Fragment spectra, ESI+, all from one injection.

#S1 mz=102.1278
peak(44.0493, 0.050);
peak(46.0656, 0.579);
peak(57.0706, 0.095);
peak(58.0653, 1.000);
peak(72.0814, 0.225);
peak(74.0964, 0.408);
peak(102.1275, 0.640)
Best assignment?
Fragments: 58.0653 C3H8N+, 46.0656 C2H8N+. Likely Triethylamine, CCN(CC)CC (C6H15N, [M+H]+). Likely class: Organonitrogen compounds. (p = 0.80).
Possible structures for C6H15N [M+H]+ (probability): 0.80 Triethylamine, CCN(CC)CC | 0.20 other

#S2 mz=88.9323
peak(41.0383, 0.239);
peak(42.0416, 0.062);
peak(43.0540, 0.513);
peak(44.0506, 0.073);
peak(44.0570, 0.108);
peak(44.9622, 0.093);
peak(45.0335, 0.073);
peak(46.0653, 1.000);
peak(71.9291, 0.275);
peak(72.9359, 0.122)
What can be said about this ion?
Probably not a sample metabolite as such: iron adduct ion, FeHO2+. (p = 0.97).

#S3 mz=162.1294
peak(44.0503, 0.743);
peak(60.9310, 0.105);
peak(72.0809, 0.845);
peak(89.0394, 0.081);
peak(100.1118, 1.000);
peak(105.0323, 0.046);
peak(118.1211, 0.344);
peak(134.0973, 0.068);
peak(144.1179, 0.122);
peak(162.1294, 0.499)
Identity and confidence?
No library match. No confident formula. Losses from the precursor: H2O to 144.1179. By mass alone: 100.1118 C6H14N+, 72.0809 C4H10N+, 44.0503 C2H6N+.

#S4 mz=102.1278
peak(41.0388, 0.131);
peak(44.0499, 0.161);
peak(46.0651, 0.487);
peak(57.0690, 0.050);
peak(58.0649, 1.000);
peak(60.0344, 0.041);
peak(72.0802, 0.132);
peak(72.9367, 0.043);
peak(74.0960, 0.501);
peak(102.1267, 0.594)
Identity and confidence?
Fragments: 74.0960 C4H12N+, 72.0802 C4H10N+, 58.0649 C3H8N+, 46.0651 C2H8N+, 44.0499 C2H6N+, 41.0388 C3H5+. Likely Triethylamine, CCN(CC)CC (C6H15N, [M+H]+). Likely class: Organonitrogen compounds. (p = 0.80).
Possible structures for C6H15N [M+H]+ (probability): 0.80 Triethylamine, CCN(CC)CC | 0.20 other

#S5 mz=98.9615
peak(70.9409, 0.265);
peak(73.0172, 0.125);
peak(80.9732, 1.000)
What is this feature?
Likely inorganic or metal-containing ion. (p = 0.80).

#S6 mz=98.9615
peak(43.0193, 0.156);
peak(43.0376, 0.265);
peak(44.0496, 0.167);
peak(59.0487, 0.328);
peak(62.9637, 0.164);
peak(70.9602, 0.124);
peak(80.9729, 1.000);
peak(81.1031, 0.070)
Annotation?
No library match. No confident formula.

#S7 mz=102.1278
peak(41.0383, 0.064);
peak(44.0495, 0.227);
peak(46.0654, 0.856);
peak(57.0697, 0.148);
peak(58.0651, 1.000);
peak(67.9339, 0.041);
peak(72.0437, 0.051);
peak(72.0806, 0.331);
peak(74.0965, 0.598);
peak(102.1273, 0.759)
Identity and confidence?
Peaks explained: 74.0965 C4H12N+, 72.0806 C4H10N+, 58.0651 C3H8N+, 57.0697 C4H9+, 46.0654 C2H8N+, 44.0495 C2H6N+. Likely Triethylamine, CCN(CC)CC (C6H15N, [M+H]+). Likely class: Organonitrogen compounds. (p = 0.80).
Possible structures for C6H15N [M+H]+ (probability): 0.80 Triethylamine, CCN(CC)CC | 0.20 other

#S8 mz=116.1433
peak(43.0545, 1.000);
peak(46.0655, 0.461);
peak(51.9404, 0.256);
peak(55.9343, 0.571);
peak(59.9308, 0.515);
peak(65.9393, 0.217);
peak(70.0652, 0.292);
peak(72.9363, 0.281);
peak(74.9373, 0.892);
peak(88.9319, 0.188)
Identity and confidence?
C7H18N+; most likely C7H17N as [M+H]+. No structure assigned. Much of the strong signal is not assigned to this ion.

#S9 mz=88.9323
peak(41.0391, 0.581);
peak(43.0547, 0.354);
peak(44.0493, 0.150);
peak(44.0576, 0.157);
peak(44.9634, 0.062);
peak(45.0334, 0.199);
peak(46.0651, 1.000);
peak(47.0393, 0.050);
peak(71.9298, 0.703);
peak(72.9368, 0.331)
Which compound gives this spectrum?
Probably not a sample metabolite as such: iron adduct ion, FeHO2+. (p = 0.97).

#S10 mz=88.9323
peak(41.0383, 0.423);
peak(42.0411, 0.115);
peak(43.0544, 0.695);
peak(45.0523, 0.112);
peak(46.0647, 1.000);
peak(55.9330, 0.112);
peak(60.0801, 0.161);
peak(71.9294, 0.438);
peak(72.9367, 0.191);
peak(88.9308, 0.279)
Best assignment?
Probably not a sample metabolite as such: iron adduct ion, FeHO2+. (p = 0.97).

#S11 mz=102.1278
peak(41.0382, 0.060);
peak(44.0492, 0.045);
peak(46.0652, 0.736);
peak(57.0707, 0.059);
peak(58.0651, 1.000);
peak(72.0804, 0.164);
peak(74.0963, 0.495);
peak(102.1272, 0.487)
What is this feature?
Peaks explained: 74.0963 C4H12N+, 72.0804 C4H10N+, 58.0651 C3H8N+, 46.0652 C2H8N+. Likely Triethylamine, CCN(CC)CC (C6H15N, [M+H]+). Likely class: Organonitrogen compounds. (p = 0.80).
Possible structures for C6H15N [M+H]+ (probability): 0.80 Triethylamine, CCN(CC)CC | 0.20 other

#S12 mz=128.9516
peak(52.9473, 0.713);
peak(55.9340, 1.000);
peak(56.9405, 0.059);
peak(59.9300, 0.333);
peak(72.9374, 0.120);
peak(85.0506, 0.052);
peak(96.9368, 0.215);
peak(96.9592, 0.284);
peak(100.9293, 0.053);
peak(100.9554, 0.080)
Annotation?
Likely inorganic or metal-containing ion. (p = 0.80).

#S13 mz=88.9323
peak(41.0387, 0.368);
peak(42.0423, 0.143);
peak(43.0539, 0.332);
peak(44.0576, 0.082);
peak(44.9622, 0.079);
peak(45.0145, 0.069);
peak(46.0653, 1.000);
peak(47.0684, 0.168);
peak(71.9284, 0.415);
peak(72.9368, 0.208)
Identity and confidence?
Probably not a sample metabolite as such: iron adduct ion, FeHO2+. (p = 0.97).

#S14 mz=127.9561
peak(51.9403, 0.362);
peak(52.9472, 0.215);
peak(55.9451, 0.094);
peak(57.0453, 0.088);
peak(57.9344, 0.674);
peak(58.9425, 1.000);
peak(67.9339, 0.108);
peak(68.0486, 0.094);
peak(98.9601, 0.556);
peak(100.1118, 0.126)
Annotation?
Likely inorganic or metal-containing ion. (p = 0.80).

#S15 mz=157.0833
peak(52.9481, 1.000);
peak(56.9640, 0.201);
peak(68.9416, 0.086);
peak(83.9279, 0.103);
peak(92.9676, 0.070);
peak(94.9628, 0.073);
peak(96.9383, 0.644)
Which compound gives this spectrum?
Likely inorganic or metal-containing ion. (p = 0.80).

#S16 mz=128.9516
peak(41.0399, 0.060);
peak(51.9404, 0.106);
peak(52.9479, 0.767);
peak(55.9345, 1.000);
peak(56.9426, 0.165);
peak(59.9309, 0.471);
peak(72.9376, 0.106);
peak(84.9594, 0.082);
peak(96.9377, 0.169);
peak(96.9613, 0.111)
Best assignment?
Likely inorganic or metal-containing ion. (p = 0.80).

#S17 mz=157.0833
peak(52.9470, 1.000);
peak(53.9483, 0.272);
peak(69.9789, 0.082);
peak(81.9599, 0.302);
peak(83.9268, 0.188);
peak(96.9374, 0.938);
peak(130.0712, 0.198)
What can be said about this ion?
Likely inorganic or metal-containing ion. (p = 0.80).

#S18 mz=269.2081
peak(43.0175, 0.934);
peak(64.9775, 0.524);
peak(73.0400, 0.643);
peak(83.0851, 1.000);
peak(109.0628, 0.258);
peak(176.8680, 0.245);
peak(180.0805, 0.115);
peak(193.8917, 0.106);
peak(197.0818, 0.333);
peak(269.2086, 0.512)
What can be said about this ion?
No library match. No confident formula. By mass alone: 43.0175 C2H3O+.

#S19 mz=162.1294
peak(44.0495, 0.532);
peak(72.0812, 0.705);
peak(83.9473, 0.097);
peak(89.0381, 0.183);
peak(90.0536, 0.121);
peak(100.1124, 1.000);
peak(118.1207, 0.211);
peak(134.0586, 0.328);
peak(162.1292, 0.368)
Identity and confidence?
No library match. No confident formula. By mass alone: 44.0495 C2H6N+.

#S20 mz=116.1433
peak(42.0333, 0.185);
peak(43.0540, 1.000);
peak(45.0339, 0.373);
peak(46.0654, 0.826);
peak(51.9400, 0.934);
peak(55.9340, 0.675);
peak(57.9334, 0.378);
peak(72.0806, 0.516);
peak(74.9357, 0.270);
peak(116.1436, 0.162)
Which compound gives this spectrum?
C7H18N+; most likely C7H17N as [M+H]+. No structure assigned. Much of the strong signal is not assigned to this ion.

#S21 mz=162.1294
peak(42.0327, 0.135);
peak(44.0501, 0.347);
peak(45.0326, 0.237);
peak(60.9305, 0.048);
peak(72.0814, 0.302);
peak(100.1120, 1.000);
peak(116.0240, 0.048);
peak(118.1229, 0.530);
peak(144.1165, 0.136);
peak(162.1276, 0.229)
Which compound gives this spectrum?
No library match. No confident formula. By mass alone: 100.1120 C6H14N+, 44.0501 C2H6N+.

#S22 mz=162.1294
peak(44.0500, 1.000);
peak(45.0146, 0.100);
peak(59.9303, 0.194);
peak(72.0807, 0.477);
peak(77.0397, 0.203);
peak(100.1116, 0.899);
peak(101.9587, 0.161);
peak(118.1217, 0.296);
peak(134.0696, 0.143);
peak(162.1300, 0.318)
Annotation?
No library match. No confident formula. By mass alone: 100.1116 C6H14N+, 72.0807 C4H10N+, 44.0500 C2H6N+.

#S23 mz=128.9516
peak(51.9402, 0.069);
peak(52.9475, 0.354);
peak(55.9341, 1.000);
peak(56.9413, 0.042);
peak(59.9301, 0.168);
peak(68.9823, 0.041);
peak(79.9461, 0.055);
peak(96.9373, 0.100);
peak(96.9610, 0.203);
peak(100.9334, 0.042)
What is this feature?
Likely inorganic or metal-containing ion. (p = 0.80).

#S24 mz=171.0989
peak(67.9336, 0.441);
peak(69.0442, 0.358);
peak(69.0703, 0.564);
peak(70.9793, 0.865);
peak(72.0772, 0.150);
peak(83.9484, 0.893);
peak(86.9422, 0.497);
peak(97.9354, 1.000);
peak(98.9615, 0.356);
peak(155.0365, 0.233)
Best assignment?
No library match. No confident formula.

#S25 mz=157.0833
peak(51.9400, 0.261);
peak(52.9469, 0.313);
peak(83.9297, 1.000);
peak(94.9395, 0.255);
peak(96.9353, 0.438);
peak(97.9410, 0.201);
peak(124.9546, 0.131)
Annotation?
Likely inorganic or metal-containing ion. (p = 0.80).

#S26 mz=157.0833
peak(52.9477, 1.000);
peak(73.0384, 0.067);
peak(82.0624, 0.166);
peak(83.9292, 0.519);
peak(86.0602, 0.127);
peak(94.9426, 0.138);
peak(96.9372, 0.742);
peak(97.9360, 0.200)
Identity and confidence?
Likely inorganic or metal-containing ion. (p = 0.80).

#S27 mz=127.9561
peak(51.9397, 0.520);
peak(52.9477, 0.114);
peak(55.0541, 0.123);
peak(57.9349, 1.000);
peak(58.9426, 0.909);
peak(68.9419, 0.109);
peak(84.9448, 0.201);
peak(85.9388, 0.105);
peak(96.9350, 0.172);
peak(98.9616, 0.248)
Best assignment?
Likely inorganic or metal-containing ion. (p = 0.80).

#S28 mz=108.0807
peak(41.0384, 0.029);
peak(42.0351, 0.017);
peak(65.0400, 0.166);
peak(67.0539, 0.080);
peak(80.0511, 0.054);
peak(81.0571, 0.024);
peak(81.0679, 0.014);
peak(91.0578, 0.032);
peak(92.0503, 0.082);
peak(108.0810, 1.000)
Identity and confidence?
Tentative composition C7H10N+. This spectrum alone may not be enough to confirm it.

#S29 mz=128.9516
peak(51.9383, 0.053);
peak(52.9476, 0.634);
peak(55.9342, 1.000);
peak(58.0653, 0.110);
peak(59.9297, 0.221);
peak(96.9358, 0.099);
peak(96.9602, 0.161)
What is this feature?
Likely inorganic or metal-containing ion. (p = 0.80).

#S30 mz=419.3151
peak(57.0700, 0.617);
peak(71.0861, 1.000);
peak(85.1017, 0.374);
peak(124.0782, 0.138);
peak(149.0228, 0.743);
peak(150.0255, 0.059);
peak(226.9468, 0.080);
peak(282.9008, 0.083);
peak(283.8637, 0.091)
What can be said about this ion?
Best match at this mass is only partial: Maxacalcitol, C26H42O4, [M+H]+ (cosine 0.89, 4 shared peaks). Ranked ion formulas (unconfirmed): C26H43O4+, score 0.84. The first would be C26H42O4 as [M+H]+. By mass alone: 85.1017 C6H13+, 71.0861 C5H11+, 57.0700 C4H9+.

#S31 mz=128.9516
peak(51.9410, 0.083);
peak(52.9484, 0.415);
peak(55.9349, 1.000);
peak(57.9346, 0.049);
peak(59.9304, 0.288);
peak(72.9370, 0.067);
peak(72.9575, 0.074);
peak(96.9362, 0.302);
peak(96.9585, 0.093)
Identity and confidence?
Likely inorganic or metal-containing ion. (p = 0.80).

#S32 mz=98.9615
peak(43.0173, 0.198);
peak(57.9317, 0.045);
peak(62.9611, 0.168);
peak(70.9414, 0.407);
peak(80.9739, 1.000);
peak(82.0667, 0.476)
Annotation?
Likely inorganic or metal-containing ion. (p = 0.80).

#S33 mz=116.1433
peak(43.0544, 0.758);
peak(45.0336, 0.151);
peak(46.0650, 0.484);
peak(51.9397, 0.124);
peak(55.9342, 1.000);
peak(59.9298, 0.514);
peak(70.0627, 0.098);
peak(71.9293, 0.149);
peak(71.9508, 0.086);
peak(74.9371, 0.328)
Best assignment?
Peaks explained: 46.0650 C2H8N+, 43.0544 C3H7+. C7H18N+; most likely C7H17N as [M+H]+. No structure assigned. Much of the strong signal is not assigned to this ion.

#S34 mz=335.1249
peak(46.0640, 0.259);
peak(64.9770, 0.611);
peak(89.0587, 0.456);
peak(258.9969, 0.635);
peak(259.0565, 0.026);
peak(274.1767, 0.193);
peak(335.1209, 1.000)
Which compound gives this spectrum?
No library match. No confident formula. By mass alone: 89.0587 C4H9O2+, 46.0640 C2H8N+.

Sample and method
Source: Homo sapiens
MS platform: 6545 Q-TOF LC/MS
Study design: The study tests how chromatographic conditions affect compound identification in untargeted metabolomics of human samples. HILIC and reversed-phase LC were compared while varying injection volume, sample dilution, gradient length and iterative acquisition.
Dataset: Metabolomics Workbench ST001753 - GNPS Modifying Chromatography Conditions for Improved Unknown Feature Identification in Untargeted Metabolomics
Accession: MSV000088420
